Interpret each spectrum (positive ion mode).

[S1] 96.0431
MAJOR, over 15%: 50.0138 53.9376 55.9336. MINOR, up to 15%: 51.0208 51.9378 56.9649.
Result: Ion formula C5H6NO+; adduct and structure open. This scan alone may not settle the call. Much of the strong signal is not assigned to this ion. Elutes at 0.4 min.

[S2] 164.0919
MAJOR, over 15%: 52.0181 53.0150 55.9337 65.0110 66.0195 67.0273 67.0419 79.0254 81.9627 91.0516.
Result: C7H10N5+; most likely C7H9N5 as [M+H]+. No structure assigned. This scan alone may not settle the call. Elutes at 0.7 min.
Candidates for C7H9N5 [M+H]+, with the chance of each: 6-dimethylaminopurine, CN(C)c1ncnc2nc[nH]c12, p=41%; N,N-dimethylpurin-4-amine, CN(C)C12N=CN=CC1=NC=N2, p=4%; something else, p=55%
Peaks: 67.0273 C3H3N2+ (C4H7N3 lost); 52.0181 C3H2N+

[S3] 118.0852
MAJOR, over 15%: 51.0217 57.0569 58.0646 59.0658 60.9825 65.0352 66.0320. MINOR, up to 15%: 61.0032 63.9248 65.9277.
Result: Tentative composition C5H12NO2+. Elutes at 0.6 min.
Peaks: 66.0320 C4H4N+ (CH8O2 lost); 58.0646 C3H8N+ (C2H4O2 lost); 51.0217 C4H3+ (CH9NO2 lost)

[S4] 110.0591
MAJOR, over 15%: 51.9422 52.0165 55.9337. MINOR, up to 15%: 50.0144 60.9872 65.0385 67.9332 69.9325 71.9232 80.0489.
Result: C6H8NO+; most likely C6H7NO as [M+H]+. No structure assigned. Much of the strong signal is not assigned to this ion. Elutes at 0.5 min.

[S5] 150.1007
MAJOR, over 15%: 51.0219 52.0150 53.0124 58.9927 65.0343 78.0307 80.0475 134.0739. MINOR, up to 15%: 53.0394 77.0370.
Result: Tentative composition C8H12N3+. This scan alone may not settle the call. Much of the strong signal is not assigned to this ion. Elutes at 0.8 min.

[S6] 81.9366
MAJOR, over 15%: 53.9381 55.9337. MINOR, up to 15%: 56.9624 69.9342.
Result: Reads as inorganic or metal-containing ion. Elutes at 0.1 min.

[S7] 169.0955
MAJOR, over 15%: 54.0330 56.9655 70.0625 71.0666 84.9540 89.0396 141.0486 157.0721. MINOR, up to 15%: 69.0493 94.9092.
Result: Ion formula C8H13N2O2+; adduct and structure open. This scan alone may not settle the call. Much of the strong signal is not assigned to this ion. Elutes at 0.7 min.

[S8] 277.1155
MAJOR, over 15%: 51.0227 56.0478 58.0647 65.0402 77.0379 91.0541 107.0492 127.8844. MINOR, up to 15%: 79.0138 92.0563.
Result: Tentatively cyclo(3-Hydroxy-Pro-Tyr), O=C1NC(Cc2ccc(O)cc2)C(=O)N2CC(O)CC12 or a related isomer (C14H16N2O4, [M+H]+). Likely class: Carboxylic acids and derivatives. Elutes at 0.8 min.
Candidates for C14H16N2O4 [M+H]+, with the chance of each: cyclo(3-Hydroxy-Pro-Tyr), O=C1NC(Cc2ccc(O)cc2)C(=O)N2CC(O)CC12, p=58%; something else, p=42%
Peaks: 107.0492 C7H7O+; 91.0541 C7H7+; 77.0379 C6H5+; 58.0647 C3H8N+; 56.0478 C3H6N+; 51.0227 C4H3+

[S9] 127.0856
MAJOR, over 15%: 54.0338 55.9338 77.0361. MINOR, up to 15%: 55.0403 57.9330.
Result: C6H11N2O+; most likely C6H10N2O as [M+H]+. No structure assigned. Elutes at 0.6 min.
Peaks: 54.0338 C3H4N+ (C3H7NO lost)

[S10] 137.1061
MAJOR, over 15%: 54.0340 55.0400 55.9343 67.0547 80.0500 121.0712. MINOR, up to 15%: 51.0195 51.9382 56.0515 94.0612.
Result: Tentative composition C8H13N2+. Elutes at 0.6 min.
Candidates for C8H12N2 [M+H]+, with the chance of each: 5-Ethyl-2,3-dimethylpyrazine, CCc1cnc(C)c(C)n1, p=32%; 2,3,5,6-Tetramethylpyrazine, Cc1nc(C)c(C)nc1C, p=7%; 3-ethenyliminohexa-1,4-dien-2-amine, C=CN=C(C=CC)C(=C)N, p=3%; something else, p=58%
Peaks: 80.0500 C5H6N+ (C3H7N lost); 67.0547 C5H7+ (C3H6N2 lost); 54.0340 C3H4N+ (C5H9N lost)

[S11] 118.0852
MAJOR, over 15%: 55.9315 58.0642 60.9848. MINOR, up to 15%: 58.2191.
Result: Ion formula C5H12NO2+; adduct and structure open. This scan alone may not settle the call. Much of the strong signal is not assigned to this ion. Elutes at 0.2 min.

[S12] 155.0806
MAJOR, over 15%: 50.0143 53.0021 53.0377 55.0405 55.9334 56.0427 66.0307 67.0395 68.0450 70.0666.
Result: C7H11N2O2+; most likely C7H10N2O2 as [M+H]+. No structure assigned. Elutes at 0.6 min.

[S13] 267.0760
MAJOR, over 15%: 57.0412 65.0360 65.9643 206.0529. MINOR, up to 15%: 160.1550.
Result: Tentative composition C15H11N2O3+. This scan alone may not settle the call. Much of the strong signal is not assigned to this ion. Elutes at 0.6 min.

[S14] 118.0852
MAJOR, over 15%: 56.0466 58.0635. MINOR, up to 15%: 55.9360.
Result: Ion formula C5H12NO2+; adduct and structure open. Elutes at 0.7 min.
Peaks: 58.0635 C3H8N+ (C2H4O2 lost)

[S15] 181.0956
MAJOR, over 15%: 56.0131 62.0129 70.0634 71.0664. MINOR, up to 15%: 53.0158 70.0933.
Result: Ion formula C9H13N2O2+; adduct and structure open. This scan alone may not settle the call. Elutes at 0.6 min.
Peaks: 70.0634 C4H8N+; 56.0131 C2H2NO+

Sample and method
Organism: Antarctic bacteria
Mass spectrometer: Agilent QTOF
Study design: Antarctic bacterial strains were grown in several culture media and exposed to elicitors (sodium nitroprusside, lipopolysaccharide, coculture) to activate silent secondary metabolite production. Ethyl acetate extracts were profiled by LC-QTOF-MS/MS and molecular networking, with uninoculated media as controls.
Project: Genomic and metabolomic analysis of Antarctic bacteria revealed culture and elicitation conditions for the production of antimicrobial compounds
